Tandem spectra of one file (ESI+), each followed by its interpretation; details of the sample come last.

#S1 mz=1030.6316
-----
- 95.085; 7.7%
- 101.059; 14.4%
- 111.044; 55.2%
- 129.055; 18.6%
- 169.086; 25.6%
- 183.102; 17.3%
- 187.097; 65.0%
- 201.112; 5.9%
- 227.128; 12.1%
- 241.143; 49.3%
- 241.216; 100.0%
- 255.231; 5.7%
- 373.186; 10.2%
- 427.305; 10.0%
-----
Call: Low-mass fragments fit 129.055 C6H9O3+, 111.044 C6H7O2+, 101.059 C5H9O2+, 95.085 C7H11+. No formula scored well. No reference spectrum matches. Retention time: 28.6 min.

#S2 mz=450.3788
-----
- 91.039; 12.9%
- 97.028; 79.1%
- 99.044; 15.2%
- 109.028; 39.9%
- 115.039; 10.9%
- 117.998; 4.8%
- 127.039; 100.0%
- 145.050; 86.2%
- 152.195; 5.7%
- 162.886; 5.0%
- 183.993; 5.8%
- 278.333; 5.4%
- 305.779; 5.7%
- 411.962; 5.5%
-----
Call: Main product ions: 145.050 C6H9O4+, 127.039 C6H7O3+, 109.028 C6H5O2+, 97.028 C5H5O2+. Ion formula probably C24H52NO6+. Estimated probability 0.70. Retention time: 28.7 min.
Ranked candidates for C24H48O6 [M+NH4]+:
- Octadecyl D-glucoside, CCCCCCCCCCCCCCCCCCOC1OC(CO)C(O)C(O)C1O (0.13)
- 2-(hydroxymethyl)-6-(16-methylheptadecoxy)oxane-3,4,5-triol, CC(C)CCCCCCCCCCCCCCCOC1OC(CO)C(O)C(O)C1O (0.07)
- CC(C)CCCC(C)CCCC(C)CCCC(C)OC1OC(CO)C(O)C(O)C1O (0.03)
- 6-(hydroxymethyl)-4-octadecoxyoxane-2,3,5-triol, CCCCCCCCCCCCCCCCCCOC1C(O)C(O)OC(CO)C1O (0.03)
- not listed (0.74)

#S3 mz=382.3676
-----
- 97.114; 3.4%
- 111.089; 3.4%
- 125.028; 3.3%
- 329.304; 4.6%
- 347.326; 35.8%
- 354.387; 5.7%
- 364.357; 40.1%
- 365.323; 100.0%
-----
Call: Mass differences fit H2O to 364.357. Ion formula probably C24H48NO2+. Much of the strong signal is not assigned to this ion. Retention time: 28.8 min.

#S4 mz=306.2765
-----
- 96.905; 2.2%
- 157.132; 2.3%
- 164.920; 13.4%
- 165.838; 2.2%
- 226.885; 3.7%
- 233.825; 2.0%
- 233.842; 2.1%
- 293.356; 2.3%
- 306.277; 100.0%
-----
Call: Ion formula probably C18H37NNaO+. Another ion of the same compound would help confirm this. Retention time: 28.8 min.

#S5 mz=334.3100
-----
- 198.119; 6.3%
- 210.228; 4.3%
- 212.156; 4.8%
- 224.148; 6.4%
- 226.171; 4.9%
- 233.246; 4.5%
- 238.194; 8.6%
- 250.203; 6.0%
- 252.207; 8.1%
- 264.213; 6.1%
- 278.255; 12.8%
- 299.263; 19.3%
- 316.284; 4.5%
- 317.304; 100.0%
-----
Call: Ion formula probably C22H40NO+. Much of the strong signal is not assigned to this ion. Retention time: 28.9 min.

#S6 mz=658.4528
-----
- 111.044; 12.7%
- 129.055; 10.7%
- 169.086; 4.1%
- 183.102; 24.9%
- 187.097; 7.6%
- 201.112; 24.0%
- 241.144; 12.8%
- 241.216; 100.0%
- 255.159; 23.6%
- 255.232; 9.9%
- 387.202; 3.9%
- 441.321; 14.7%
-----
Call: Low-mass fragments fit 129.055 C6H9O3+, 111.044 C6H7O2+. Formula candidates: C35H64NO10+ (98% of fragment height). If right, neutral C35H60O10, [M+NH4]+. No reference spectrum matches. Retention time: 28.9 min.

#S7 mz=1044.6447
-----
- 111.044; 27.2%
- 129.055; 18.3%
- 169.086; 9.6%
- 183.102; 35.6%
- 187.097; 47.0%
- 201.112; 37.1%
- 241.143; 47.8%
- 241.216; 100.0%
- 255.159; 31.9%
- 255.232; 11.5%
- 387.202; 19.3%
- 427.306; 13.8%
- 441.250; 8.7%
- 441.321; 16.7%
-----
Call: Low-mass fragments fit 169.086 C9H13O3+, 129.055 C6H9O3+, 111.044 C6H7O2+. No formula scored well. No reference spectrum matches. Retention time: 29.6 min.

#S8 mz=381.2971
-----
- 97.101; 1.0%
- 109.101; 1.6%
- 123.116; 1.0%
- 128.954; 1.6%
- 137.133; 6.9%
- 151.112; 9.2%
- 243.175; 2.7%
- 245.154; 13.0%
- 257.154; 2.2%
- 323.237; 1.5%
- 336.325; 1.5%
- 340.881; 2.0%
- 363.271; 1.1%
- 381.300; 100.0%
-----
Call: Low-mass fragments fit 151.112 C10H15O+, 137.133 C10H17+, 123.116 C9H15+, 109.101 C8H13+, 97.101 C7H13+. No formula scored well. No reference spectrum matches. Retention time: 29.9 min.

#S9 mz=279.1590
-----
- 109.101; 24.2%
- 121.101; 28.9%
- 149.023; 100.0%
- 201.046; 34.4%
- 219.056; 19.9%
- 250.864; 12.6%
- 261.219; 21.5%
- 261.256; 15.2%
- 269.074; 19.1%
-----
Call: Fragment formulas: 149.023 C8H5O3+, 121.101 C9H13+, 109.101 C8H13+. [M+H]+ of C16H22O4; a weak lead is Dibutyl phthalate, CCCCOC(=O)c1ccccc1C(=O)OCCCC or something close to it. Likely class: Benzene and substituted derivatives. Estimated probability 0.53. Retention time: 30.0 min.
Ranked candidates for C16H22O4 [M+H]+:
- Dibutyl phthalate, CCCCOC(=O)c1ccccc1C(=O)OCCCC (0.30)
- Diisobutyl phthalate, CC(C)COC(=O)c1ccccc1C(=O)OCC(C)C (0.05)
- Octyl hydrogen phthalate, CCCCCCCCOC(=O)c1ccccc1C(=O)O (0.04)
- not listed (0.61)

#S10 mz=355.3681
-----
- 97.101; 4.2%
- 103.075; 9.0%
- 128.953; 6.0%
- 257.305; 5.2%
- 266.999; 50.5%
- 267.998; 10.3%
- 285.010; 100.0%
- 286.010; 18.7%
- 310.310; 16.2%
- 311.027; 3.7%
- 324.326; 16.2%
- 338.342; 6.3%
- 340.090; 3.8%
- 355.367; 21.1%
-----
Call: Reads as siloxane background ion. Estimated probability 0.95. Retention time: 30.1 min.

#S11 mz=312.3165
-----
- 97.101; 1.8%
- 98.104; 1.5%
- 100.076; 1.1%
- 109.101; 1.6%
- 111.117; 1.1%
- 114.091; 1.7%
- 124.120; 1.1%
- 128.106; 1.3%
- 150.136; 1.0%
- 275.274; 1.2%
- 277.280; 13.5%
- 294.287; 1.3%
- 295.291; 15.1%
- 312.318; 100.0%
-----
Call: Mass differences fit NH3 to 295.291, H2O + NH3 to 277.280. Low-mass fragments fit 111.117 C8H15+, 109.101 C8H13+, 100.076 C5H10NO+, 97.101 C7H13+. No formula scored well. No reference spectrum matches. Retention time: 30.2 min.

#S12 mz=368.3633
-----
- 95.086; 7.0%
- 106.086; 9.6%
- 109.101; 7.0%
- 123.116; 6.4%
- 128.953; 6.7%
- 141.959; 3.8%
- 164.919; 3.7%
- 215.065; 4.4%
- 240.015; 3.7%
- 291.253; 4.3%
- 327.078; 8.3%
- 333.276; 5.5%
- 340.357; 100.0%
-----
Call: Low-mass fragments fit 109.101 C8H13+, 106.086 C4H12NO2+, 95.086 C7H11+. Formula candidates: C22H46N3O+ (39% of fragment height). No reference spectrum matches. Retention time: 30.3 min.

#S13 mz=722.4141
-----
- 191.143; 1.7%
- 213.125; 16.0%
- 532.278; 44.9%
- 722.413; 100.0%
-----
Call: Assigned ions: 532.278 C29H39N3NaO5+, 213.125 C13H18NaO+. Tentatively Antioxidant TH-1790, Cc1cc(C(C)(C)C)c(O)c(C)c1Cn1c(=O)n(Cc2c(C)cc(C(C)(C)C)c(O)c2C)c(=O)n(Cc2c(C)cc(C(C)(C)C)c(O)c2C)c1=O (C42H57N3O6, [M+Na]+). Likely class: Benzene and substituted derivatives. Estimated probability 0.57. Retention time: 30.5 min.
Ranked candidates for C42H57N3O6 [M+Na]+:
- Antioxidant TH-1790, Cc1cc(C(C)(C)C)c(O)c(C)c1Cn1c(=O)n(Cc2c(C)cc(C(C)(C)C)c(O)c2C)c(=O)n(Cc2c(C)cc(C(C)(C)C)c(O)c2C)c1=O (0.57)
- CCc1cc(Cn2c(=O)n(Cc3cc(CC)c(O)c(C(C)(C)C)c3)c(=O)n(Cc3cc(CC)c(O)c(C(C)(C)C)c3)c2=O)cc(C(C)(C)C)c1O (0.04)
- CC(C)c1cc(Cn2c(=O)n(Cc3cc(C(C)C)c(O)c(C(C)C)c3)c(=O)n(Cc3cc(C(C)C)c(O)c(C(C)C)c3)c2=O)cc(C(C)C)c1O (0.04)
- not listed (0.35)

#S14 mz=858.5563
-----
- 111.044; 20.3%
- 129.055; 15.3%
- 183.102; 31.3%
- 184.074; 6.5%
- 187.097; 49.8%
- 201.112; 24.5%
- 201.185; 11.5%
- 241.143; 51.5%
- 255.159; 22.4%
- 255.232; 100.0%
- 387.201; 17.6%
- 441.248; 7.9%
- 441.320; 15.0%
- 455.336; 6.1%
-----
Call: Low-mass fragments fit 129.055 C6H9O3+, 111.044 C6H7O2+. No formula scored well. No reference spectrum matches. Retention time: 30.5 min.

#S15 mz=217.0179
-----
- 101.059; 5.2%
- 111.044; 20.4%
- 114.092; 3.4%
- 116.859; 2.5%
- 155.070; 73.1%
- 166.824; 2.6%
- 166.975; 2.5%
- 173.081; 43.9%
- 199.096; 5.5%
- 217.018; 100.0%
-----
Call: Low-mass fragments fit 111.044 C6H7O2+. No formula scored well. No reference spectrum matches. Retention time: 30.5 min.

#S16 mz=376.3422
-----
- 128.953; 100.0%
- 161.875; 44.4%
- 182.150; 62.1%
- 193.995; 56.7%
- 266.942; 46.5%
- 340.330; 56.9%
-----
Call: Ion formula probably C21H46NO4+. A better scan would help confirm this. Retention time: 30.8 min.

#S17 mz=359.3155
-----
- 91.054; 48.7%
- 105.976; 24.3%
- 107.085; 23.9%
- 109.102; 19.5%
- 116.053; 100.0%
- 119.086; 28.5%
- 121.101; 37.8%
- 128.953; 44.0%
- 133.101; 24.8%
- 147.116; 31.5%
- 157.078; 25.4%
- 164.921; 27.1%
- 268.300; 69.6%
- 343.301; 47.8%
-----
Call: Ion formula probably C21H43O4+. A better scan would help confirm this. Retention time: 30.8 min.

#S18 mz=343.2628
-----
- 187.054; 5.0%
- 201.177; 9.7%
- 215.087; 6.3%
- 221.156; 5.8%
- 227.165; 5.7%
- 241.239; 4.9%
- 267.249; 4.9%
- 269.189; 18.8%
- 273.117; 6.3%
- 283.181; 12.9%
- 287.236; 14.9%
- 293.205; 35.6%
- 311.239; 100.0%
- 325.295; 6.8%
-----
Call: Composition C23H35O2+; not identified further. A better scan would help confirm this. Retention time: 30.9 min.

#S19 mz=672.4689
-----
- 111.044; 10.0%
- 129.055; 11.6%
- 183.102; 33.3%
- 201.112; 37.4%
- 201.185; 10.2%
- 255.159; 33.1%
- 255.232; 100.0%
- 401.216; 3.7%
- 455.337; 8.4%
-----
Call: Fragment formulas: 255.232 C16H31O2+, 255.159 C14H23O4+, 201.185 C12H25O2+, 201.112 C10H17O4+, 183.102 C10H15O3+, 129.055 C6H9O3+. Ion formula probably C36H66NO10+. Estimated probability 0.58. Retention time: 31.0 min.

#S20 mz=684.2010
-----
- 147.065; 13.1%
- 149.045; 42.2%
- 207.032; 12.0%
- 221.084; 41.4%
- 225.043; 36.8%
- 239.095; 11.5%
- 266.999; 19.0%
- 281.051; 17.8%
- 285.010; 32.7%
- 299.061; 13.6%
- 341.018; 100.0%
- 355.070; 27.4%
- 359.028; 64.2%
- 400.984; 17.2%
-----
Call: Low-mass fragments fit 149.045 C5H9O5+, 147.065 C6H11O4+. No formula scored well. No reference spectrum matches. Retention time: 31.1 min.

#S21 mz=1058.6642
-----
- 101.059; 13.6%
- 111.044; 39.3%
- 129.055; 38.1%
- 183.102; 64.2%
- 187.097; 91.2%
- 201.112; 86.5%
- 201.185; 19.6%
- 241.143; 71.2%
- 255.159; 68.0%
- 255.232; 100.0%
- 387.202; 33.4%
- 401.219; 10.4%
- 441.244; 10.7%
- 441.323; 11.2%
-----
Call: Low-mass fragments fit 129.055 C6H9O3+, 111.044 C6H7O2+. No formula scored well. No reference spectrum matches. Retention time: 31.5 min.

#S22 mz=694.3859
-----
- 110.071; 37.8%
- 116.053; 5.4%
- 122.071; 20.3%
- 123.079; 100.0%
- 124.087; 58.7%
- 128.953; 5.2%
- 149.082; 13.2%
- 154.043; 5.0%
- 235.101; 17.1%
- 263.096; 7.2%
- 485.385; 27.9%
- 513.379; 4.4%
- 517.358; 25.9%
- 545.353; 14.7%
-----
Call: Low-mass fragments fit 149.082 C7H9N4+, 124.087 C6H10N3+, 122.071 C6H8N3+, 110.071 C5H8N3+. Commonly read as 110.071 (histidine immonium), though other structures fit. No formula scored well. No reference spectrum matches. Retention time: 31.8 min.

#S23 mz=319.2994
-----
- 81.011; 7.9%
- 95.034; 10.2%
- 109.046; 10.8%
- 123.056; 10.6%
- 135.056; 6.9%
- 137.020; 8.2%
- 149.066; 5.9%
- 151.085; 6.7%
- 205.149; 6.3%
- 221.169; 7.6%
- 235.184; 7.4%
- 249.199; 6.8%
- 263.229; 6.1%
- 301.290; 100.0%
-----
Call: Mass differences fit H2O to 301.290. Ion formula probably C22H39O+. Estimated probability 0.56. Retention time: 31.9 min.

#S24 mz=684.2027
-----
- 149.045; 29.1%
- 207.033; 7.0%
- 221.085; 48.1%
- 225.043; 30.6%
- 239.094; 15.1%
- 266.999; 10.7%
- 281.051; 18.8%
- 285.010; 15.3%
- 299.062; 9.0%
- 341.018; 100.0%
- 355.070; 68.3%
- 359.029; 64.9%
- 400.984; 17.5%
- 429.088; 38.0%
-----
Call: Low-mass fragments fit 149.045 C5H9O5+. No formula scored well. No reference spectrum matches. Retention time: 32.2 min.

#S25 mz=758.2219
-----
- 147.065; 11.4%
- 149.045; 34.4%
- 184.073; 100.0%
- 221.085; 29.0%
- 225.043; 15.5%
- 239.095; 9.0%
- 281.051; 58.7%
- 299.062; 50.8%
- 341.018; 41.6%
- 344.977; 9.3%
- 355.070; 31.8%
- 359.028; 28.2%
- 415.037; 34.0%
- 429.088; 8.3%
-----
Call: Low-mass fragments fit 149.045 C5H9O5+, 147.065 C6H11O4+. No formula scored well. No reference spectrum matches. Retention time: 32.3 min.

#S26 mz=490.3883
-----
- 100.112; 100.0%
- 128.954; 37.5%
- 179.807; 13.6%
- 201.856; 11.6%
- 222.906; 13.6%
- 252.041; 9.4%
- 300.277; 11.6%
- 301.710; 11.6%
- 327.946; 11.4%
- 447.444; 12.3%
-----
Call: Ion formula probably C30H52NO4+. Much of the strong signal is not assigned to this ion. Retention time: 32.7 min.

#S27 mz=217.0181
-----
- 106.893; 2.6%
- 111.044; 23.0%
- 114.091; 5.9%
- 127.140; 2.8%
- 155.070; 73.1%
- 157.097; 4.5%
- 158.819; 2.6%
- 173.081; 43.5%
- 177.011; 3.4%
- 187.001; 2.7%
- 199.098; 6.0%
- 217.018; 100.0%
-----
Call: Low-mass fragments fit 111.044 C6H7O2+. No formula scored well. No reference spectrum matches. Retention time: 33.0 min.

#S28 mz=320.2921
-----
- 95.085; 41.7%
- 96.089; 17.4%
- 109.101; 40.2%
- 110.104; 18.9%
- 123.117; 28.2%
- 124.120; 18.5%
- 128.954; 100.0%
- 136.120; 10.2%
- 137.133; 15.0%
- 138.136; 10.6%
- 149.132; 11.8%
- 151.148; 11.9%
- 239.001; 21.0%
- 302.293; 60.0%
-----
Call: Low-mass fragments fit 109.101 C8H13+, 95.085 C7H11+. No formula scored well. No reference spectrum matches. Retention time: 33.1 min.

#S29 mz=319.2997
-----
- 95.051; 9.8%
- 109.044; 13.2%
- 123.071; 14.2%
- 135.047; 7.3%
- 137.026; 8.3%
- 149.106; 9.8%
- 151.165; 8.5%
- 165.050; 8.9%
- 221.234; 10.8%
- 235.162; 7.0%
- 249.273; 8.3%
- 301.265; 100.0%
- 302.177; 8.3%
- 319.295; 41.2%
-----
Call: Composition C22H39O+; not identified further. A better scan would help confirm this. Much of the strong signal is not assigned to this ion. Retention time: 33.2 min.

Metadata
Source: Homo sapiens
MS platform: LTQ Orbitrap Velos
Run details: treatment: icMERS-CoV infection; time: 12 hours; method: lipidomics, positive mode; material: Calu-3 2B4 cells
Dataset: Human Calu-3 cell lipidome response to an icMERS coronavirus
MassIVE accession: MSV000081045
